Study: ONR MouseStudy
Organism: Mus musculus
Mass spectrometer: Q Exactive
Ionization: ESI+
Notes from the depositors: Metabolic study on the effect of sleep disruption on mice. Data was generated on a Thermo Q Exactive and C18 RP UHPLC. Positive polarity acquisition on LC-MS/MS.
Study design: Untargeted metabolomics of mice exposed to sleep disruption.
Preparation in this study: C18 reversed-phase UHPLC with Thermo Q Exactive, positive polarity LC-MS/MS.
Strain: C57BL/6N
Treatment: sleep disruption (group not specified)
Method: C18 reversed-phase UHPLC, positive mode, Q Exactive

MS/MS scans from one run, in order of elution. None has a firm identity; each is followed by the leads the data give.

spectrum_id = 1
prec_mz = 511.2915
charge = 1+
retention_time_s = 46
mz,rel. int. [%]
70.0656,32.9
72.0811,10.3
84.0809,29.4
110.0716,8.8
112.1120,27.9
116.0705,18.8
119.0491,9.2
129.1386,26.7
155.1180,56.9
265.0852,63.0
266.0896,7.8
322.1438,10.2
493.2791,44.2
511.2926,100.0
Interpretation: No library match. Formula candidates: C28H39N4O5+ 0.36. By mass alone: 129.1386 C7H17N2+, 116.0705 C5H10NO2+, 112.1120 C7H14N+, 84.0809 C5H10N+, 72.0811 C4H10N+, 70.0656 C4H8N+. Commonly read as 84.0809 (lysine or pipecolate immonium), 70.0656 (proline immonium), though other structures fit.

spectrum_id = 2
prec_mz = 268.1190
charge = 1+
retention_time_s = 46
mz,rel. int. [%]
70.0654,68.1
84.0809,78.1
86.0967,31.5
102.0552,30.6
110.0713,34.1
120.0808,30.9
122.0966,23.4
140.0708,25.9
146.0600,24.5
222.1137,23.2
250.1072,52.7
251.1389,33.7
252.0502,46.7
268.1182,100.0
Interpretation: Likely formula C13H17NO5 ([M+H]+, ion C13H18NO5+). This scan alone may not settle the call.
Peak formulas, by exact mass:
m/z 268.1182 C13H18NO5+ (precursor)
m/z 250.1072 C13H16NO4+ (H2O lost)
m/z 222.1137 C12H16NO3+ (CH2O2 lost)
m/z 146.0600 C9H8NO+
m/z 140.0708 C7H10NO2+
m/z 122.0966 C8H12N+
m/z 120.0808 C8H10N+
m/z 102.0552 C4H8NO2+
m/z 86.0967 C5H12N+
m/z 84.0809 C5H10N+
m/z 70.0654 C4H8N+

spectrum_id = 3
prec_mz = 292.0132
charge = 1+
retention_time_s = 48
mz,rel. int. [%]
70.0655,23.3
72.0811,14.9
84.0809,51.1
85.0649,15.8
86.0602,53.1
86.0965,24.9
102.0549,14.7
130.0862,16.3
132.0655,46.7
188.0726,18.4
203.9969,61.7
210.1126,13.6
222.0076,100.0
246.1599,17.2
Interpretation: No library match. Formula candidates: C9H12NO6P2+ 0.16. By mass alone: 102.0549 C4H8NO2+, 86.0965 C5H12N+, 86.0602 C4H8NO+, 84.0809 C5H10N+, 72.0811 C4H10N+, 70.0655 C4H8N+. Commonly read as 86.0965 (leucine or isoleucine immonium), 84.0809 (lysine or pipecolate immonium), 70.0655 (proline immonium), though other structures fit.

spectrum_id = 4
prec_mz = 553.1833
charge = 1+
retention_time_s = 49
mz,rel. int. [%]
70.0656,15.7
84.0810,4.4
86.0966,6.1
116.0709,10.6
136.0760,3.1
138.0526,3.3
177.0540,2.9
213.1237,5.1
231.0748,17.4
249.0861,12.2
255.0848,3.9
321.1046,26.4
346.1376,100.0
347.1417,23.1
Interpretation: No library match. No confident formula. By mass alone: 116.0709 C5H10NO2+, 86.0966 C5H12N+, 70.0656 C4H8N+. Commonly read as 70.0656 (proline immonium), though other structures fit.

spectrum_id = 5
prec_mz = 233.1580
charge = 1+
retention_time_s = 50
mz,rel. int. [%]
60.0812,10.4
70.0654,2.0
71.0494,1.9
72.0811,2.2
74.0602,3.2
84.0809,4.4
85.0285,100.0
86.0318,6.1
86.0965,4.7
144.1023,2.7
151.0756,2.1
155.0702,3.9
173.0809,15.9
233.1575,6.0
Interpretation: The ion is C11H22NO4+. Likely class: Fatty Acyls. The selected precursor is its M+1 isotope peak.

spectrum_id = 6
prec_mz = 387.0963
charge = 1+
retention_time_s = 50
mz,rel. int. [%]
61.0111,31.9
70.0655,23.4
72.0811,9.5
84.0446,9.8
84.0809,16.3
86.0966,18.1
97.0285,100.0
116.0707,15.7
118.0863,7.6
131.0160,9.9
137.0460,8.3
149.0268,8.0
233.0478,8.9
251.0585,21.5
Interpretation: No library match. Formula candidates: C14H19N4O7S+ 0.26. By mass alone: 118.0863 C5H12NO2+, 116.0707 C5H10NO2+, 86.0966 C5H12N+, 84.0809 C5H10N+, 84.0446 C4H6NO+, 72.0811 C4H10N+, 70.0655 C4H8N+. Commonly read as 86.0966 (leucine or isoleucine immonium), 84.0809 (lysine or pipecolate immonium), 70.0655 (proline immonium), though other structures fit.

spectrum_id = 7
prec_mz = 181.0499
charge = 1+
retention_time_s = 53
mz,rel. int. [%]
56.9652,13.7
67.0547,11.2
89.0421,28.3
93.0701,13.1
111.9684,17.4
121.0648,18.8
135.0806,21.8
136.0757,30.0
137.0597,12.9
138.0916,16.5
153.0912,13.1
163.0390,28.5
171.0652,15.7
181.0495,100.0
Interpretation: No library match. No confident formula. Mass differences fit H2O to 163.0390, CO2 to 137.0597. By mass alone: 93.0701 C7H9+, 67.0547 C5H7+.

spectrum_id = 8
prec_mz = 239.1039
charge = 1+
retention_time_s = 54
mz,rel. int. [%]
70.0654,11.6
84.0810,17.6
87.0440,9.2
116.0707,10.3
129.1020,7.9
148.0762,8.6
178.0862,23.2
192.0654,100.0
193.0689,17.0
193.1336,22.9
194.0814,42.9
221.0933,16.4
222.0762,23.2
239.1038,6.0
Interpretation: Reads as calcium adduct ion (CaC7H21NO5+).

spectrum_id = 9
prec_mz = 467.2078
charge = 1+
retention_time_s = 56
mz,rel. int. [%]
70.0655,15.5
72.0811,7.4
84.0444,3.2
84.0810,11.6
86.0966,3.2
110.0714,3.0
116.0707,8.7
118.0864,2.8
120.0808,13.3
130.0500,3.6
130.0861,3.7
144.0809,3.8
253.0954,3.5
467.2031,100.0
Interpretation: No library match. No confident formula. By mass alone: 144.0809 C10H10N+, 130.0500 C5H8NO3+, 120.0808 C8H10N+, 118.0864 C5H12NO2+, 116.0707 C5H10NO2+, 86.0966 C5H12N+, 84.0810 C5H10N+, 84.0444 C4H6NO+, 72.0811 C4H10N+, 70.0655 C4H8N+. Commonly read as 120.0808 (phenylalanine immonium), 86.0966 (leucine or isoleucine immonium), 84.0810 (lysine or pipecolate immonium), though other structures fit.

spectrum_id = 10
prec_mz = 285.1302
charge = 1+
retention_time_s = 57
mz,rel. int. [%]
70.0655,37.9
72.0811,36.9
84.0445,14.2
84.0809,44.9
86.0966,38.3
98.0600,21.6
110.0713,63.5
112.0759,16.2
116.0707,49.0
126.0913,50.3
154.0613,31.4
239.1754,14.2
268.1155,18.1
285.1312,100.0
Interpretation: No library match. No confident formula. By mass alone: 116.0707 C5H10NO2+, 84.0809 C5H10N+, 84.0445 C4H6NO+, 72.0811 C4H10N+, 70.0655 C4H8N+. Commonly read as 84.0809 (lysine or pipecolate immonium), 84.0445 (glutamate or glutamine fragment), 70.0655 (proline immonium), though other structures fit.

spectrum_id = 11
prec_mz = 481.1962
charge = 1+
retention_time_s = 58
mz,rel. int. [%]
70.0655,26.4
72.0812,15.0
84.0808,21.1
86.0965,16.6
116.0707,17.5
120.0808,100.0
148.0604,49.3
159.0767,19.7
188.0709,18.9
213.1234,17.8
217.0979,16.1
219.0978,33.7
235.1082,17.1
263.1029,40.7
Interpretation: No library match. Formula candidates: C26H29N2O7+ 0.30. By mass alone: 120.0808 C8H10N+, 116.0707 C5H10NO2+, 86.0965 C5H12N+, 84.0808 C5H10N+, 72.0812 C4H10N+, 70.0655 C4H8N+. Commonly read as 120.0808 (phenylalanine immonium), 86.0965 (leucine or isoleucine immonium), 84.0808 (lysine or pipecolate immonium), though other structures fit.

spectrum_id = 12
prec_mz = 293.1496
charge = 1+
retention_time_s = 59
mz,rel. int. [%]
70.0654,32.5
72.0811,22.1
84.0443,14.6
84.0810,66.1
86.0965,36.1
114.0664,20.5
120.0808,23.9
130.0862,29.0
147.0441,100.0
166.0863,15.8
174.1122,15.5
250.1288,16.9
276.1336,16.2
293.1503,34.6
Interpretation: Likely formula C15H20N2O4 ([M+H]+, ion C15H21N2O4+).
Peak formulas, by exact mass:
m/z 293.1503 C15H21N2O4+ (precursor)
m/z 174.1122 C8H16NO3+
m/z 166.0863 C9H12NO2+
m/z 147.0441 C9H7O2+
m/z 130.0862 C6H12NO2+
m/z 120.0808 C8H10N+
m/z 86.0965 C5H12N+
m/z 84.0810 C5H10N+
m/z 84.0443 C4H6NO+
m/z 72.0811 C4H10N+
m/z 70.0654 C4H8N+

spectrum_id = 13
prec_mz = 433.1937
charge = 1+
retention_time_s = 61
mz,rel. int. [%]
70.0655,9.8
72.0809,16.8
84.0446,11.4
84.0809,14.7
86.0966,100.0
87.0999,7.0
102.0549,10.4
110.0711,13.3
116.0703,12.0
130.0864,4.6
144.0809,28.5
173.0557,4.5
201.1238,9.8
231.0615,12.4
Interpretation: Tentative composition C17H29N4O9+.
Peak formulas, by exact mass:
m/z 231.0615 C8H11N2O6+
m/z 201.1238 C9H17N2O3+
m/z 173.0557 C6H9N2O4+
m/z 144.0809 C10H10N+
m/z 130.0864 C6H12NO2+
m/z 116.0703 C5H10NO2+
m/z 110.0711 C5H8N3+
m/z 102.0549 C4H8NO2+
m/z 86.0966 C5H12N+
m/z 84.0809 C5H10N+
m/z 84.0446 C4H6NO+
m/z 72.0809 C4H10N+
m/z 70.0655 C4H8N+

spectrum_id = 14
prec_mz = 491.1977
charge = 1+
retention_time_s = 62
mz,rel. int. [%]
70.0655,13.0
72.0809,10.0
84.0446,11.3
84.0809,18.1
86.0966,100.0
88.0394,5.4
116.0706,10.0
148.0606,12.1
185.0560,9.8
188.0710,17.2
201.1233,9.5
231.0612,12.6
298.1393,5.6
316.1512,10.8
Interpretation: Likely formula C19H30N4O11 ([M+H]+, ion C19H31N4O11+).
Structure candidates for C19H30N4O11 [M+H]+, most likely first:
7% CC(C)CC(NC(=O)C(CC(=O)O)NC(=O)C(N)CC(=O)O)C(=O)NC(CCC(=O)O)C(=O)O (in silico)
3% Asp-Leu-Glu-Asp, CC(C)CC(NC(=O)C(N)CC(=O)O)C(=O)NC(CCC(=O)O)C(=O)NC(CC(=O)O)C(=O)O
90% not listed
Peak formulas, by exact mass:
m/z 316.1512 C13H22N3O6+
m/z 298.1393 C13H20N3O5+
m/z 231.0612 C8H11N2O6+
m/z 201.1233 C9H17N2O3+
m/z 188.0710 C11H10NO2+
m/z 185.0560 C7H9N2O4+
m/z 148.0606 C5H10NO4+
m/z 116.0706 C5H10NO2+
m/z 88.0394 C3H6NO2+
m/z 86.0966 C5H12N+
m/z 84.0809 C5H10N+
m/z 84.0446 C4H6NO+
m/z 72.0809 C4H10N+
m/z 70.0655 C4H8N+

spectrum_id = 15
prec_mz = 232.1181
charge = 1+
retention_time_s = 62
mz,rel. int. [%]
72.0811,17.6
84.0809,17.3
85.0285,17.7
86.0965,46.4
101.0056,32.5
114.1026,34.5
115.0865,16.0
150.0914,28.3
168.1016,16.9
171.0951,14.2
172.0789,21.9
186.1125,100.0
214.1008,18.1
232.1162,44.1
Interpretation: Likely formula C10H17NO5 ([M+H]+, ion C10H18NO5+). Likely class: Carboxylic acids and derivatives.
Peak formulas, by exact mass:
m/z 232.1162 C10H18NO5+ (precursor)
m/z 186.1125 C9H16NO3+ (CH2O2 lost)
m/z 168.1016 C9H14NO2+ (CH2O2 + H2O lost)
m/z 150.0914 C9H12NO+ (CH6O4 lost)
m/z 86.0965 C5H12N+
m/z 85.0285 C4H5O2+
m/z 84.0809 C5H10N+
m/z 72.0811 C4H10N+

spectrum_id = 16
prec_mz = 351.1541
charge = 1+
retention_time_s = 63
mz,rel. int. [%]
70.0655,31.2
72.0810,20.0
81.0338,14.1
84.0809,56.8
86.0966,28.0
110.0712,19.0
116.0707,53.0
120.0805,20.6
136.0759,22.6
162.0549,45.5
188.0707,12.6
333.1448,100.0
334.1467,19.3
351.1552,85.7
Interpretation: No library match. Formula candidates: C17H23N2O6+ 0.88. If right, neutral C17H22N2O6, [M+H]+. If C17H23N2O6+: fragment formulas: 333.1448 C17H21N2O5+, 188.0707 C11H10NO2+, 162.0549 C9H8NO2+, 136.0759 C8H10NO+, 120.0805 C8H10N+, 116.0707 C5H10NO2+, 86.0966 C5H12N+, 84.0809 C5H10N+, 81.0338 C5H5O+, 72.0810 C4H10N+, 70.0655 C4H8N+. Mass differences fit H2O to 333.1448.

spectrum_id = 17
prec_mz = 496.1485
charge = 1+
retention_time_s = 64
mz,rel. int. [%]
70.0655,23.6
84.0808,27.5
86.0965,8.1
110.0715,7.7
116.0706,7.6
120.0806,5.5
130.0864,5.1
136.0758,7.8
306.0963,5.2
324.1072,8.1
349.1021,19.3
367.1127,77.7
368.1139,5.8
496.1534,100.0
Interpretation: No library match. No confident formula. By mass alone: 120.0806 C8H10N+, 116.0706 C5H10NO2+, 86.0965 C5H12N+, 84.0808 C5H10N+, 70.0655 C4H8N+. Commonly read as 84.0808 (lysine or pipecolate immonium), 70.0655 (proline immonium), though other structures fit.

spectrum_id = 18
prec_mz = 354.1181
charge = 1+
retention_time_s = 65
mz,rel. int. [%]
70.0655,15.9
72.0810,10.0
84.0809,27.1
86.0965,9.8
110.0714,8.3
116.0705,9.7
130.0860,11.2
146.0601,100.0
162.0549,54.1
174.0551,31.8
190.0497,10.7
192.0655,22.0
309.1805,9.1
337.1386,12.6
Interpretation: Likely formula C16H19NO8 ([M+H]+, ion C16H20NO8+).
Structure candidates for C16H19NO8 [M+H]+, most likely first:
14% 2-oxindole-3-acetyl-glucose, O=C(CC1C(=O)Nc2ccccc21)OC1OC(CO)C(O)C(O)C1O
10% O=C(Cc1c[nH]c2ccc(O)cc12)OC1C(O)C(O)C(O)C(O)C1O (in silico)
76% not listed
Peak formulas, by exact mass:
m/z 192.0655 C10H10NO3+
m/z 190.0497 C10H8NO3+
m/z 174.0551 C10H8NO2+
m/z 162.0549 C9H8NO2+
m/z 146.0601 C9H8NO+
m/z 130.0860 C6H12NO2+
m/z 116.0705 C5H10NO2+
m/z 86.0965 C5H12N+
m/z 84.0809 C5H10N+
m/z 72.0810 C4H10N+
m/z 70.0655 C4H8N+

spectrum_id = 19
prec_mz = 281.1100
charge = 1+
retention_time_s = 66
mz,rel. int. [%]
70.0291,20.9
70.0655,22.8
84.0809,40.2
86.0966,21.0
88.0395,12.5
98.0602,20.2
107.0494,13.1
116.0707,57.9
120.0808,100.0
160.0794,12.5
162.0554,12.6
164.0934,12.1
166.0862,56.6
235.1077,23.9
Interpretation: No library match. No confident formula. By mass alone: 120.0808 C8H10N+, 116.0707 C5H10NO2+, 107.0494 C7H7O+, 98.0602 C5H8NO+, 88.0395 C3H6NO2+, 86.0966 C5H12N+, 84.0809 C5H10N+, 70.0655 C4H8N+, 70.0291 C3H4NO+. Commonly read as 120.0808 (phenylalanine immonium), 86.0966 (leucine or isoleucine immonium), 84.0809 (lysine or pipecolate immonium), though other structures fit.

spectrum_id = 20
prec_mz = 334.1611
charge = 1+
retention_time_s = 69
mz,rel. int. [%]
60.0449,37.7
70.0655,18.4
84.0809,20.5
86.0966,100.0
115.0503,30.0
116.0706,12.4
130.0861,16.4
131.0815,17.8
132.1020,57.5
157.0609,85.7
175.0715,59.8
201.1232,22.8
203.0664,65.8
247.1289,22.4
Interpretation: Tentatively Ser-Asp-Leu, CC(C)CC(NC(=O)C(CC(=O)O)NC(=O)C(N)CO)C(=O)O or a related isomer (C13H23N3O7, [M+H]+). Likely class: Polypeptides.
Structure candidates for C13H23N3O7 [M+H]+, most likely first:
23% Ser-Asp-Leu, CC(C)CC(NC(=O)C(CC(=O)O)NC(=O)C(N)CO)C(=O)O
8% Ser-Asp-Ile, CCC(C)C(NC(=O)C(CC(=O)O)NC(=O)C(N)CO)C(=O)O
69% not listed
Peak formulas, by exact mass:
m/z 247.1289 C10H19N2O5+ (C3H5NO2 lost)
m/z 203.0664 C7H11N2O5+
m/z 201.1232 C9H17N2O3+
m/z 175.0715 C6H11N2O4+
m/z 157.0609 C6H9N2O3+
m/z 132.1020 C6H14NO2+
m/z 131.0815 C5H11N2O2+
m/z 130.0861 C6H12NO2+
m/z 116.0706 C5H10NO2+
m/z 115.0503 C4H7N2O2+
m/z 86.0966 C5H12N+
m/z 84.0809 C5H10N+
m/z 70.0655 C4H8N+
m/z 60.0449 C2H6NO+

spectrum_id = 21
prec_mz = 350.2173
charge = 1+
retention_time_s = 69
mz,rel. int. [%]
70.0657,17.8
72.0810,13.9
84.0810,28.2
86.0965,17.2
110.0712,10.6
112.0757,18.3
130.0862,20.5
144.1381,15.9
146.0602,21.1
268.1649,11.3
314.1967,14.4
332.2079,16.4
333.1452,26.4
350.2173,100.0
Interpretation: Likely formula C16H31NO7 ([M+H]+, ion C16H32NO7+).
Peak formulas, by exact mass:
m/z 350.2173 C16H32NO7+ (precursor)
m/z 332.2079 C16H30NO6+ (H2O lost)
m/z 314.1967 C16H28NO5+ (2 H2O lost)
m/z 146.0602 C9H8NO+
m/z 144.1381 C8H18NO+
m/z 130.0862 C6H12NO2+
m/z 112.0757 C6H10NO+
m/z 86.0965 C5H12N+
m/z 84.0810 C5H10N+
m/z 72.0810 C4H10N+
m/z 70.0657 C4H8N+

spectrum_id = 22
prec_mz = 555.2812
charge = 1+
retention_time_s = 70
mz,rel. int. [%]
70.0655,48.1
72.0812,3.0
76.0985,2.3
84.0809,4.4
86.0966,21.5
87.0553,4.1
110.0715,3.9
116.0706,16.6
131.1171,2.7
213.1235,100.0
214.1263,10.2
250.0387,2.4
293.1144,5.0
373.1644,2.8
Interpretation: Tentative composition C24H39N6O9+.
Peak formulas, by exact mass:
m/z 213.1235 C10H17N2O3+
m/z 116.0706 C5H10NO2+
m/z 87.0553 C3H7N2O+
m/z 86.0966 C5H12N+
m/z 84.0809 C5H10N+
m/z 70.0655 C4H8N+

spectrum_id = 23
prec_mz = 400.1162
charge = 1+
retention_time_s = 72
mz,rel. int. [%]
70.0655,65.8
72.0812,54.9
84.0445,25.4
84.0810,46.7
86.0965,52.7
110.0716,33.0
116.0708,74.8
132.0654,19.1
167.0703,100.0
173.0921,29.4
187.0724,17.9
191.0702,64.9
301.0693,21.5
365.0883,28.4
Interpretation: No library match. Formula candidates: C16H22N3O7S+ 0.26. By mass alone: 173.0921 C7H13N2O3+, 132.0654 C5H10NO3+, 116.0708 C5H10NO2+, 86.0965 C5H12N+, 84.0810 C5H10N+, 84.0445 C4H6NO+, 72.0812 C4H10N+, 70.0655 C4H8N+. Commonly read as 86.0965 (leucine or isoleucine immonium), 84.0810 (lysine or pipecolate immonium), 84.0445 (glutamate or glutamine fragment), though other structures fit.

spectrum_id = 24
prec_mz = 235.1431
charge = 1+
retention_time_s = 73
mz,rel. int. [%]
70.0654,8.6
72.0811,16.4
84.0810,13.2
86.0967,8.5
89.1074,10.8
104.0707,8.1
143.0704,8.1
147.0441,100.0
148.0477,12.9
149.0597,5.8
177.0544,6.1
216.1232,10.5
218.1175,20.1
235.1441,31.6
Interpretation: Likely Coumaroyl putrescin, NCCCCNC(=O)C=Cc1ccc(O)cc1 or a close isomer (C13H18N2O2, [M+H]+).
Structure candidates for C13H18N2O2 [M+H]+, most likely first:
46% Coumaroyl putrescin, NCCCCNC(=O)C=Cc1ccc(O)cc1
7% N-(4-aminobutyl)-3-(3-hydroxyphenyl)prop-2-enamide, NCCCCNC(=O)C=Cc1cccc(O)c1
47% not listed
Peak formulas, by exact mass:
m/z 235.1441 C13H19N2O2+ (precursor)
m/z 218.1175 C13H16NO2+ (NH3 lost)
m/z 149.0597 C9H9O2+ (C4H10N2 lost)
m/z 147.0441 C9H7O2+ (C4H12N2 lost)
m/z 104.0707 C4H10NO2+
m/z 89.1074 C4H13N2+
m/z 86.0967 C5H12N+
m/z 84.0810 C5H10N+
m/z 72.0811 C4H10N+
m/z 70.0654 C4H8N+

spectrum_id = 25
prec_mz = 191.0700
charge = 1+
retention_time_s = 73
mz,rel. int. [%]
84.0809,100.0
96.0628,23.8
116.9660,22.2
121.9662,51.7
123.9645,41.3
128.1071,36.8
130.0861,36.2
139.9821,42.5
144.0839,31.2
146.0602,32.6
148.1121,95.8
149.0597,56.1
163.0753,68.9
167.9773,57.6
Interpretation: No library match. No confident formula. Mass differences fit CO to 163.0753, C2H2O to 149.0597. By mass alone: 84.0809 C5H10N+. Commonly read as 84.0809 (lysine or pipecolate immonium), though other structures fit.

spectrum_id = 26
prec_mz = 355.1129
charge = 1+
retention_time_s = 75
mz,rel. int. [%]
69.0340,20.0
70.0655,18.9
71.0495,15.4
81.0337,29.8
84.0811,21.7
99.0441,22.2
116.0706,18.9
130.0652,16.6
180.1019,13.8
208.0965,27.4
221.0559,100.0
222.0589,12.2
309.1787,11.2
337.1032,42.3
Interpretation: Likely formula C15H18N2O8 ([M+H]+, ion C15H19N2O8+). This scan alone may not settle the call.
Peak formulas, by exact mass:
m/z 337.1032 C15H17N2O7+ (H2O lost)
m/z 221.0559 C10H9N2O4+
m/z 208.0965 C11H14NO3+
m/z 180.1019 C10H14NO2+
m/z 130.0652 C9H8N+
m/z 116.0706 C5H10NO2+
m/z 99.0441 C5H7O2+
m/z 84.0811 C5H10N+
m/z 81.0337 C5H5O+
m/z 71.0495 C4H7O+
m/z 70.0655 C4H8N+
m/z 69.0340 C4H5O+

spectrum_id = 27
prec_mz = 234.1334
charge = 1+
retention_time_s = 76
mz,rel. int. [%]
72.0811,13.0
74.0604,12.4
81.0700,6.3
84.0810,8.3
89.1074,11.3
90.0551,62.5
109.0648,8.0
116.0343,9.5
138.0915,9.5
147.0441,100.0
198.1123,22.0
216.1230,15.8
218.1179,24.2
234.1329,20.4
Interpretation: Likely formula C10H19NO5 ([M+H]+, ion C10H20NO5+).

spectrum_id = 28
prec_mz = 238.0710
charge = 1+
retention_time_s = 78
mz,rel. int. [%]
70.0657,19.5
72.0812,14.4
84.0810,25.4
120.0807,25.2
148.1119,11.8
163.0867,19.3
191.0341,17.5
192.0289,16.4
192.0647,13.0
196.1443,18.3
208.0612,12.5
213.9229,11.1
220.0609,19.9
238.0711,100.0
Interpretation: Tentative composition C11H12NO5+.
Peak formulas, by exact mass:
m/z 238.0711 C11H12NO5+ (precursor)
m/z 220.0609 C11H10NO4+ (H2O lost)
m/z 208.0612 C10H10NO4+ (CH2O lost)
m/z 192.0647 C10H10NO3+ (CH2O2 lost)
m/z 192.0289 C9H6NO4+ (C2H6O lost)
m/z 191.0341 C10H7O4+ (CH5NO lost)
m/z 120.0807 C8H10N+
m/z 70.0657 C4H8N+

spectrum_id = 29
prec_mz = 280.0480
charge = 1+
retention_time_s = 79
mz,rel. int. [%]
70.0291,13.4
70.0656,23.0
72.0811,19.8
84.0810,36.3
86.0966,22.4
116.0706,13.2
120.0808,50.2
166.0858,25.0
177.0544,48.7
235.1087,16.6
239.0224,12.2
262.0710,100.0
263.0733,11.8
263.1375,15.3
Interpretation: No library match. No confident formula. By mass alone: 120.0808 C8H10N+, 116.0706 C5H10NO2+, 86.0966 C5H12N+, 84.0810 C5H10N+, 72.0811 C4H10N+, 70.0656 C4H8N+, 70.0291 C3H4NO+. Commonly read as 120.0808 (phenylalanine immonium), 86.0966 (leucine or isoleucine immonium), 84.0810 (lysine or pipecolate immonium), though other structures fit.
